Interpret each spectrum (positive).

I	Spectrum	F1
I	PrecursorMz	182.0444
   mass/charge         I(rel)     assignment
       108.044           83.3 C6H6NO+ loss of C2H2O3
       109.049            3.6
       126.053           10.5
       136.040           53.0
       154.050          100.0 C7H8NO3+ loss of CO
       155.052           11.4
       156.056            4.4
Annotation: Best ion formula, uncertain: C8H8NO4+. This spectrum alone may not be enough to confirm it. Observed at 435 s.

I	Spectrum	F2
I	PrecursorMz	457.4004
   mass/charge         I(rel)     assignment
       112.076            7.9     C6H10NO+
       116.070           34.4    C5H10NO2+
       158.080           25.4    C7H12NO3+
       175.146            4.2
       187.107            4.5   C8H15N2O3+
       217.153            6.4  C10H21N2O3+
       380.315           21.1 C23H42NO3+ loss of C3H11NO
       398.326           43.8 C23H44NO4+ loss of C3H9N
       399.332            7.0
       457.398          100.0 C26H53N2O4+ (precursor)
Annotation: Best ion formula, uncertain: C26H53N2O4+. A better scan would help confirm this. Observed at 435 s.

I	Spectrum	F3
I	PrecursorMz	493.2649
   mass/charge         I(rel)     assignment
       194.116           75.4   C11H16NO2+
       195.119            9.8
       215.138            3.4
       223.144          100.0  C12H19N2O2+
       224.147           10.2
       251.139           10.5  C13H19N2O3+
       269.149           24.0  C13H21N2O4+
       279.132           30.9  C14H19N2O4+
       280.140            7.3
       376.189            3.8
Annotation: Ion C24H37N4O7+, likely [M+H]+ of C24H36N4O7; structure open. Observed at 435 s.

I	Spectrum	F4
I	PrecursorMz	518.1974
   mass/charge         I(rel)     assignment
       102.055           54.5     C4H8NO2+
       130.049           23.3     C5H8NO3+
       148.060           26.2    C5H10NO4+
       168.102           27.9    C9H14NO2+
       196.096           42.9   C10H14NO3+
       214.107          100.0   C10H16NO4+
       215.138            6.8  C10H19N2O3+
       241.081           35.3  C10H13N2O5+
       242.095           11.5     C18H12N+
       259.094           33.0 C13H13N3O3+•
Annotation: Best ion formula, uncertain: C21H32N3O12+. Observed at 449 s.
Ranked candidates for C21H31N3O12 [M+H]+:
CCC(C)C(NC(=O)C(=O)CCC(=O)O)C(=O)NC(CCC(=O)O)C(=O)NC(CCC(=O)O)C(=O)O (in silico): 0.05
CC(C)CC(NC(=O)C(=O)CCC(=O)O)C(=O)NC(CCC(=O)O)C(=O)NC(CCC(=O)O)C(=O)O (in silico): 0.05
other: 0.90

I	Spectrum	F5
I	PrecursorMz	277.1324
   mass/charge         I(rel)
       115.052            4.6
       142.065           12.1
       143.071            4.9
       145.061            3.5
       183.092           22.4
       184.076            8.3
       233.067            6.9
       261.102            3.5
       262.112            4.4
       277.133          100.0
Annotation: No confident formula. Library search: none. Observed at 450 s.

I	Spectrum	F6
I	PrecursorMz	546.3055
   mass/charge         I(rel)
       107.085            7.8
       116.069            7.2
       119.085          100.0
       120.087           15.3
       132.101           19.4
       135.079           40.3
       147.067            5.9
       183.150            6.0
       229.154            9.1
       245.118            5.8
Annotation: Small ions: 132.101 C6H14NO2+, 119.085 C9H11+, 116.069 C5H10NO2+, 107.085 C8H11+. No confident formula. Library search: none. Observed at 456 s.

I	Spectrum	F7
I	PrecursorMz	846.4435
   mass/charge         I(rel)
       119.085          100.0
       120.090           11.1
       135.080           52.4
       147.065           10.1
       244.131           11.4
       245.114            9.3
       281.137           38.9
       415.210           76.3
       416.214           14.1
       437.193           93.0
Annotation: Small ions: 147.065 C6H11O4+, 135.080 C9H11O+, 119.085 C9H11+. No confident formula. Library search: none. Observed at 456 s.

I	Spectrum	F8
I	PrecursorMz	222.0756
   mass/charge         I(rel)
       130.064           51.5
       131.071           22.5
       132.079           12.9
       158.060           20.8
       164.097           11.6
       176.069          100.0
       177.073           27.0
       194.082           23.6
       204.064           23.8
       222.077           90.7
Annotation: Mass differences fit H2O to 204.064, CH2O2 to 176.069. Formula candidates: C11H12NO4+, score 0.96. Top candidate: [M+H]+ of C11H11NO4. If C11H12NO4+: fragment formulas: 204.064 C11H10NO3+, 176.069 C10H10NO2+, 132.079 C9H10N+, 130.064 C9H8N+. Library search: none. Observed at 458 s.

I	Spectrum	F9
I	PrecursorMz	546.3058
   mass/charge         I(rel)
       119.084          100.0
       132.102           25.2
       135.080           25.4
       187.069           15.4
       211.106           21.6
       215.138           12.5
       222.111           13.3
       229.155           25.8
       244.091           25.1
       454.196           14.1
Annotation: Small ions: 135.080 C9H11O+, 132.102 C6H14NO2+, 119.084 C9H11+. No confident formula. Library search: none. Observed at 458 s.

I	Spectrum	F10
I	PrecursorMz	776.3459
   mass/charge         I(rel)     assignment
       136.074           27.3     C8H10NO+
       159.077           11.9
       197.129           18.6
       203.102          100.0   C8H15N2O4+
       225.121           16.7  C9H15N5O2+•
       229.156            9.8
       383.190           19.1
       411.186           65.1
       412.189           19.3
       437.193           22.6
Annotation: Ion C35H50N7O13+, likely [M+H]+ of C35H49N7O13; structure open. Observed at 458 s.

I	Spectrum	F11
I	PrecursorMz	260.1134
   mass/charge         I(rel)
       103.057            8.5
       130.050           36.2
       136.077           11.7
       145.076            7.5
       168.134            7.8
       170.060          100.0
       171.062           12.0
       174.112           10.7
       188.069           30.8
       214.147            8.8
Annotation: Mass differences fit C3H2O3 to 174.112. Small ions: 174.112 C8H16NO3+, 145.076 C9H9N2+, 130.050 C5H8NO3+. No confident formula. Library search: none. Observed at 461 s.

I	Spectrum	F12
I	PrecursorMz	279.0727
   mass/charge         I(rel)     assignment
       134.034           20.7     C6H4N3O+
       146.036            5.8
       162.031           19.4     C9H6O3+•
       164.045           16.1    C7H6N3O2+
       180.040          100.0 C7H6N3O3+ loss of C4H5NO2
       181.043           11.4
       190.026            8.3
       208.033           43.7
       233.067           43.1 C10H9N4O3+ loss of CH2O2
       279.073            6.1 C11H11N4O5+ (precursor)
Annotation: Ion C11H11N4O5+, likely [M+H]+ of C11H10N4O5; structure open. Observed at 461 s.
Ranked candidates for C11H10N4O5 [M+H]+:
CC(NC(=O)c1ccc2[nH]c(=O)c(=O)[nH]c2n1)C(=O)O (in silico): 0.15
other: 0.85

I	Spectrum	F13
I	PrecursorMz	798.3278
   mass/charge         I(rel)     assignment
       229.154            8.8  C11H21N2O3+
       230.115            5.6
       245.114            6.5
       427.192            4.6
       459.184           35.3
       460.185            4.9
       485.162            5.4
       556.204            5.5
       574.219           13.4
       798.328          100.0 C35H49N7NaO13+ (precursor)
Annotation: Ion C35H49N7NaO13+, likely [M+Na]+ of C35H49N7O13; structure open. This ion alone may not settle the call. Observed at 463 s.

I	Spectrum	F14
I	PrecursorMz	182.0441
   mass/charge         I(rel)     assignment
       108.043           69.8 C6H6NO+ loss of C2H2O3
       109.046            8.8
       126.055            5.4 C6H8NO2+ loss of C2O2
       136.038           75.6 C7H6NO2+ loss of CH2O2
       137.042           14.4
       154.049          100.0 C7H8NO3+ loss of CO
       155.052           16.2
       182.046            3.2
Annotation: Best ion formula, uncertain: C8H8NO4+. This spectrum alone may not be enough to confirm it. Observed at 469 s.

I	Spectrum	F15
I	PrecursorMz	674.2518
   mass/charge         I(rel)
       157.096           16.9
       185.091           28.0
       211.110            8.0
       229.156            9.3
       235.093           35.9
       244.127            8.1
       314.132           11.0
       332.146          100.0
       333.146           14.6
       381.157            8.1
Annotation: Small ions: 157.096 C7H13N2O2+. No confident formula. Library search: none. Observed at 473 s.

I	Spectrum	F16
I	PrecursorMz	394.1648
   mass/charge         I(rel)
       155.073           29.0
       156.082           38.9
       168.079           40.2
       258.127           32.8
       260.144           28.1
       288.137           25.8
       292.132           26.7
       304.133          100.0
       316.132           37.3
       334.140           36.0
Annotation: Best ion formula, uncertain: C23H24NO5+. Observed at 474 s.

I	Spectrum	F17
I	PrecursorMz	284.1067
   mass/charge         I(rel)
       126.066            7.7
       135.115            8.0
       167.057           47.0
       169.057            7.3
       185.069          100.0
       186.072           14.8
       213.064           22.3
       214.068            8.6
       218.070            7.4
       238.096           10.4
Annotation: Small ions: 126.066 C5H8N3O+. No confident formula. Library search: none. Observed at 489 s.

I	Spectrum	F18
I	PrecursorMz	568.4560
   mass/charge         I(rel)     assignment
       123.115            7.7
       230.112            9.4
       282.275           23.9
       283.285            6.6
       310.310           12.8    C20H40NO+
       311.293           38.1    C20H39O2+
       312.296            7.6
       368.351          100.0   C23H46NO2+
       369.361           23.1
       568.459           18.9 C33H62NO6+ (precursor)
Annotation: Best ion formula, uncertain: C33H62NO6+. Observed at 506 s.

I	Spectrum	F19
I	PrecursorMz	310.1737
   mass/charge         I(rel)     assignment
       152.068           11.8
       165.102           59.5    C9H13N2O+
       178.122           11.7    C11H16NO+
       180.063           12.4
       192.075           33.9   C9H10N3O2+
       193.097           79.3  C10H13N2O2+
       194.104           12.1 C10H14N2O2+•
       264.171          100.0
       265.170           19.6
       310.178           40.1 C15H24N3O4+ (precursor)
Annotation: Ion C15H24N3O4+, likely [M+H]+ of C15H23N3O4; structure open. Class: Carboxylic acids and derivatives. Observed at 506 s.

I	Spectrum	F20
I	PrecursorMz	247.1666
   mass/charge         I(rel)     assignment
       107.056           10.4
       124.086          100.0     C6H10N3+
       124.121            7.1
       133.055            6.4
       137.072            7.7
       148.086           48.9 C8H10N3+ loss of C4H9N3
       165.117           13.2
       193.119           27.4 C8H13N6+ loss of C4H6
       198.170            7.1
       205.098            5.7
Annotation: Best ion formula, uncertain: C12H19N6+. Observed at 510 s.

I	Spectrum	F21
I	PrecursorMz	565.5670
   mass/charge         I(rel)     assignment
       203.102           10.8
       230.109           13.8
       281.295           11.5    C18H37N2+
       282.282           69.8
       283.276           21.4
       299.308           20.1
       310.309          100.0    C20H40NO+
       311.316           31.7
       327.336           17.8   C20H43N2O+
       427.270           11.3
Annotation: Best ion formula, uncertain: C36H73N2O2+. Observed at 521 s.
Ranked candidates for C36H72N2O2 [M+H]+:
N-[2-(hexadecanoylamino)ethyl]octadecanamide, CCCCCCCCCCCCCCCCCC(=O)NCCNC(=O)CCCCCCCCCCCCCCC: 0.20
N-[4-(hexadecanoylamino)butyl]hexadecanamide, CCCCCCCCCCCCCCCC(=O)NCCCCNC(=O)CCCCCCCCCCCCCCC: 0.06
other: 0.74

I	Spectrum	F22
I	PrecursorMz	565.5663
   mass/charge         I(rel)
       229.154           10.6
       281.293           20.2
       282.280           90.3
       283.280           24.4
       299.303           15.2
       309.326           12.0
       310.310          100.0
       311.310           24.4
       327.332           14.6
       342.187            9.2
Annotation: Composition C36H73N2O2+; not identified further. A better scan would help confirm this. Observed at 527 s.

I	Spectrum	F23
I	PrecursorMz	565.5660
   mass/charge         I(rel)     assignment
       217.135           10.1
       281.294           20.1    C18H37N2+
       282.278           97.1    C18H36NO+
       283.281           31.5
       284.123           10.9
       299.305           29.1   C18H39N2O+
       307.891            9.8
       309.325           13.0    C20H41N2+
       310.310          100.0    C20H40NO+
       311.313           19.2
Annotation: Best ion formula, uncertain: C36H73N2O2+. Observed at 529 s.
Ranked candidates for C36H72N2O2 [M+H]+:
N-[2-(hexadecanoylamino)ethyl]octadecanamide, CCCCCCCCCCCCCCCCCC(=O)NCCNC(=O)CCCCCCCCCCCCCCC: 0.24
N-[4-(hexadecanoylamino)butyl]hexadecanamide, CCCCCCCCCCCCCCCC(=O)NCCCCNC(=O)CCCCCCCCCCCCCCC: 0.05
other: 0.71

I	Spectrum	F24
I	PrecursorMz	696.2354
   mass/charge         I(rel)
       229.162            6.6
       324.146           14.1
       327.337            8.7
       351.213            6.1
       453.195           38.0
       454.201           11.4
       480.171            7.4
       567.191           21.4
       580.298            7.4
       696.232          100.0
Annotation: Mass differences fit C5H7NO3 to 567.191. No confident formula. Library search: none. Observed at 532 s.

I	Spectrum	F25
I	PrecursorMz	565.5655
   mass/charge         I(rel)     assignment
       281.295            7.1    C18H37N2+
       282.277          100.0    C18H36NO+
       283.282           20.5
       284.293            5.6    C18H38NO+
       299.303           18.0   C18H39N2O+
       309.324           16.1    C20H41N2+
       310.311           92.0
       311.312           13.5
       327.334           15.5   C20H43N2O+
       328.346            6.2
Annotation: Best ion formula, uncertain: C36H73N2O2+. A better scan would help confirm this. Observed at 537 s.
Ranked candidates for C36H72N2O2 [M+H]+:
N-[2-(hexadecanoylamino)ethyl]octadecanamide, CCCCCCCCCCCCCCCCCC(=O)NCCNC(=O)CCCCCCCCCCCCCCC: 0.26
N-[4-(hexadecanoylamino)butyl]hexadecanamide, CCCCCCCCCCCCCCCC(=O)NCCCCNC(=O)CCCCCCCCCCCCCCC: 0.10
other: 0.64

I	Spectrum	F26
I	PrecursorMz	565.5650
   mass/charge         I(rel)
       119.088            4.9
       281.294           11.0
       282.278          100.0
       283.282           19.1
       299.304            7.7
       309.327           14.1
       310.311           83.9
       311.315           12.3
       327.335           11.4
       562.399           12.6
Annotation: Composition C36H73N2O2+; not identified further. A better scan would help confirm this. Observed at 544 s.

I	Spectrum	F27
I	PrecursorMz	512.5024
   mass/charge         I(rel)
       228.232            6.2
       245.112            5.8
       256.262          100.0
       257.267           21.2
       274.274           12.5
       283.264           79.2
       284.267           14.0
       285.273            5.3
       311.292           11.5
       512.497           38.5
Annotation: Composition C32H66NO3+; not identified further. A better scan would help confirm this. Observed at 555 s.

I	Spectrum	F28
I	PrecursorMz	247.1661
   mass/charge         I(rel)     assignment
       107.059            4.6      C6H7N2+
       124.086          100.0     C6H10N3+
       125.091            4.8
       130.120            7.0
       136.061            8.5      C5H6N5+
       148.087           20.7 C8H10N3+ loss of C4H9N3
       149.088            9.7
       165.106            9.2
       184.040            5.6
       200.091           11.2
Annotation: Best ion formula, uncertain: C12H19N6+. A better scan would help confirm this. Observed at 563 s.

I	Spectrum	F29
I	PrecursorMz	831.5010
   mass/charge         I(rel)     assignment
       133.086           16.7
       177.111           10.6
       244.129           14.3
       265.253            9.0
       305.156            9.8  C12H26NaO7+
       309.278          100.0    C20H37O2+
       310.280           24.0
       311.283            6.5
       437.233           10.5 C18H38NaO10+
       831.508           19.1
Annotation: Best ion formula, uncertain: C48H72NaO10+. Observed at 580 s.
Ranked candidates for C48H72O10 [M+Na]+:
CCC(C)C(=O)OC1CC(C)C=C2C=CC(C)C(CCC(O)CC(O)CC(=O)OC3CC(=O)OC(CCC4C(C)C=CC5=CC(C)CC(OC(=O)C(C)CC)C54)C3)C21: 0.12
other: 0.88

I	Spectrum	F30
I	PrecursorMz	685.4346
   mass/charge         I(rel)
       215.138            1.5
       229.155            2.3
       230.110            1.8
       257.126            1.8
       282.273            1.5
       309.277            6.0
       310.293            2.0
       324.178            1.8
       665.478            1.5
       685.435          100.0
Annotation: Composition C42H63NaO4P+; not identified further. This ion alone may not settle the call. Observed at 583 s.

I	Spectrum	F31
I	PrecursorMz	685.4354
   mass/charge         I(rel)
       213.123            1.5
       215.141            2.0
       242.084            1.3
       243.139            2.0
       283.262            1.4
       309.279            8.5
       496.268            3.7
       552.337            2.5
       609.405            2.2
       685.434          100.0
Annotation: Best ion formula, uncertain: C42H63NaO4P+. This ion alone may not settle the call. Observed at 584 s.

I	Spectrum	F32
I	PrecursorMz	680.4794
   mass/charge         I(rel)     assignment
       439.203           20.9   C26H32O4P+
       495.265          100.0   C30H40O4P+
       496.266           28.6
       551.325           76.7   C34H48O4P+
       552.332           29.8  C34H49O4P+•
       607.389           56.7 C38H56O4P+ loss of C4H11N
       608.395           22.2
       663.448           22.1 C42H64O4P+ loss of NH3
       677.481           39.1
       678.486           25.0
Annotation: [M+NH4]+ of C42H63O4P, probably Tris(2,4-di-tert-butylphenyl)phosphate, CC(C)(C)c1ccc(OP(=O)(Oc2ccc(C(C)(C)C)cc2C(C)(C)C)Oc2ccc(C(C)(C)C)cc2C(C)(C)C)c(C(C)(C)C)c1. Class: Organic phosphoric acids and derivatives. Observed at 586 s.
Ranked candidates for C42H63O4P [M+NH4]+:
Tris(2,4-di-tert-butylphenyl)phosphate, CC(C)(C)c1ccc(OP(=O)(Oc2ccc(C(C)(C)C)cc2C(C)(C)C)Oc2ccc(C(C)(C)C)cc2C(C)(C)C)c(C(C)(C)C)c1: 0.73
other: 0.27

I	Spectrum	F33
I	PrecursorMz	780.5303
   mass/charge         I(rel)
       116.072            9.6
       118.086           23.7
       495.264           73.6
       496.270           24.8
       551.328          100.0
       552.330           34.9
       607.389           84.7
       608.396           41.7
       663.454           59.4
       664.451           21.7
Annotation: Small ions: 118.086 C5H12NO2+. No confident formula. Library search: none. Observed at 598 s.

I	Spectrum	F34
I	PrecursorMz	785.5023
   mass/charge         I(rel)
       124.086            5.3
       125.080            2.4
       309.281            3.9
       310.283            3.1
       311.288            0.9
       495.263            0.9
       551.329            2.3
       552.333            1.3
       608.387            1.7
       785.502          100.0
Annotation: Small ions: 124.086 C6H10N3+. No confident formula. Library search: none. Observed at 606 s.

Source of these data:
Mass spectrometer: maXis
Medium: BHI broth, anaerobic
Run type: medium control
Extract: methanol-water (4:1)
Time: day 7
Dataset: C.acnes and S.aureus BHI coculture
